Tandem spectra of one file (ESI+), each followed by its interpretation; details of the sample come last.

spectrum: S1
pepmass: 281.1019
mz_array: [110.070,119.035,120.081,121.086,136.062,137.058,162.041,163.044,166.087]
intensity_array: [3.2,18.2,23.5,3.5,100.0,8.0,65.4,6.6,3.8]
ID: Fragments with one fitting formula: 136.062 C5H6N5+, 120.081 C8H10N+, 119.035 C5H3N4+. Often a marker: 136.062 (protonated adenine), 120.081 (phenylalanine immonium); isomers are possible. Observed at 2.4 min.

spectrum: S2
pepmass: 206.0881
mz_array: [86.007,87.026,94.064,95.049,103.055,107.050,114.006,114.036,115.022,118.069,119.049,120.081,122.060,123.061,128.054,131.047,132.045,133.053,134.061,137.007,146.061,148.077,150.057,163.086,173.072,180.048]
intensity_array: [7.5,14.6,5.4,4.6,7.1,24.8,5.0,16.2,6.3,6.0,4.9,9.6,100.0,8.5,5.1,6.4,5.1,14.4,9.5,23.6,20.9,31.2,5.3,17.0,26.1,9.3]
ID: Not annotated. Observed at 2.5 min.

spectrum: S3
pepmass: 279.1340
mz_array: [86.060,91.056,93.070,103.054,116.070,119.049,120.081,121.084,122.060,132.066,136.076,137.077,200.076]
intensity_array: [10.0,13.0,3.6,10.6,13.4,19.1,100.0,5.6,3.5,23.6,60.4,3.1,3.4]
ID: [M+H]+ of C14H18N2O4; a weak lead is tyrosyl-proline, NC(Cc1ccc(O)cc1)C(=O)N1CCCC1C(=O)O or something close to it. Likely class: Carboxylic acids and derivatives. Observed at 1.7 min.
Peak assignments: 86.060 C4H8NO+; 103.054 C8H7+; 119.049 C8H7O+; 120.081 C8H10N+; 132.066 C5H10NO3+; 136.076 C8H10NO+
Structure candidates for C14H18N2O4 [M+H]+, most likely first: 0.55 tyrosyl-proline, NC(Cc1ccc(O)cc1)C(=O)N1CCCC1C(=O)O; 0.04 NC(Cc1ccccc1)C(=O)N1CC(O)CC1C(=O)O; 0.41 not listed

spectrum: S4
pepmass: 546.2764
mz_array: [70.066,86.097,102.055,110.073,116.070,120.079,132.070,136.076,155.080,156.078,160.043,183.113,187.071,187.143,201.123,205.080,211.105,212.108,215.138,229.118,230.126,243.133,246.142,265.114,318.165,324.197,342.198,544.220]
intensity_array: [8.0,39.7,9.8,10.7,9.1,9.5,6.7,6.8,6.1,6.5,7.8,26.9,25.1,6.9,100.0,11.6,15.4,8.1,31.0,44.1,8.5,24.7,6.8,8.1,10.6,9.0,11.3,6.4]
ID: Tentative composition C23H40N5O10+. This spectrum alone may not be enough to confirm it. Observed at 2.8 min.
Peak assignments: 86.097 C5H12N+; 102.055 C4H8NO2+; 116.070 C5H10NO2+; 136.076 C8H10NO+; 183.113 C9H15N2O2+; 187.071 C7H11N2O4+; 201.123 C9H17N2O3+; 212.108 C14H14NO+; 229.118 C10H17N2O4+; 230.126 C8H16N5O3+; 243.133 C9H17N5O3+•; 265.114 C8H17N4O6+; 318.165 C13H24N3O6+; 324.197 C21H26NO2+; 342.198 C11H28N5O7+

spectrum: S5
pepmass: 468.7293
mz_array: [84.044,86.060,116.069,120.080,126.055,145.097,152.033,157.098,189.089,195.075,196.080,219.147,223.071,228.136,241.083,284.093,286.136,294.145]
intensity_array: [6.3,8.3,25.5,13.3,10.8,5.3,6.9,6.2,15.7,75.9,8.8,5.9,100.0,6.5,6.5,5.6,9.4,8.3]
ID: Fragments with one fitting formula: 145.097 C6H13N2O2+, 86.060 C4H8NO+, 84.044 C4H6NO+. Observed at 2.4 min.

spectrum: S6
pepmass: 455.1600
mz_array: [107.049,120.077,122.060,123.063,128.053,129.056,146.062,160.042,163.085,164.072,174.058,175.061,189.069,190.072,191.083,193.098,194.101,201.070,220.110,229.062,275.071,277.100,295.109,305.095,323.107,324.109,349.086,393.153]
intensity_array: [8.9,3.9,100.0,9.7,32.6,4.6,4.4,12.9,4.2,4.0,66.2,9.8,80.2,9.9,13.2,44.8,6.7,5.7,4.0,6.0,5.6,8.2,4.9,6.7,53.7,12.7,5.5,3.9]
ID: C19H27N4O7S+; most likely C19H26N4O7S as [M+H]+. No structure assigned. Likely class: Carboxylic acids and derivatives. Observed at 1.8 min.
Peak assignments: 107.049 C7H7O+; 122.060 C7H8NO+; 128.053 C6H10NS+; 174.058 C7H12NO2S+; 189.069 C7H13N2O2S+; 193.098 C10H13N2O2+; 277.100 C14H17N2O2S+; 305.095 C15H17N2O3S+; 323.107 C15H19N2O4S+; 349.086 C16H17N2O5S+
Structure candidates for C19H26N4O7S [M+H]+, most likely first: 0.10 CC(N)C(=O)NC(C(=O)NC(C(=O)O)C1NC(C(=O)O)C(C)(C)S1)c1ccc(O)cc1 (in silico); 0.90 not listed

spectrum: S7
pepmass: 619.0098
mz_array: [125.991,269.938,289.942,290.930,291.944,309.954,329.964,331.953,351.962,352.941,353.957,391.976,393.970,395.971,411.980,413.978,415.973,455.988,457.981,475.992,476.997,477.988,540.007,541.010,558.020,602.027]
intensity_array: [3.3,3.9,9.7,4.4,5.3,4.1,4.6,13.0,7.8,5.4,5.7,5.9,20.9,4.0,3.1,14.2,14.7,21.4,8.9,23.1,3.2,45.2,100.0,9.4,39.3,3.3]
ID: Likely inorganic or metal-containing ion. Observed at 2.1 min.

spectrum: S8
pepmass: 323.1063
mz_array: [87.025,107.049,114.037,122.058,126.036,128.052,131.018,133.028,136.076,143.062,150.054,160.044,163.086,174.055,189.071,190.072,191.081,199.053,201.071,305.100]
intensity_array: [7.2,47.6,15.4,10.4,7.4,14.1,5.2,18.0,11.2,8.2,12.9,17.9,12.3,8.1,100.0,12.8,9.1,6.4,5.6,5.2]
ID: Tentative composition C15H19N2O4S+. Another ion of the same compound would help confirm this. Observed at 1.7 min.

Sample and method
Organism: Acinonyx jubatus
Acquired on: maXis
Preparation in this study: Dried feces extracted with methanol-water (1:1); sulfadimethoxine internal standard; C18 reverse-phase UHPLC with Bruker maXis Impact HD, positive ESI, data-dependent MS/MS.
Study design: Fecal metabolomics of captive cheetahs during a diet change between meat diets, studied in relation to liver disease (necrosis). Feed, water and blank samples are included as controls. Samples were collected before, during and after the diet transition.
Sample metadata: treatment: original diet (Special Beef); method: C18 positive ESI maXis; health: healthy; material: feces
Dataset: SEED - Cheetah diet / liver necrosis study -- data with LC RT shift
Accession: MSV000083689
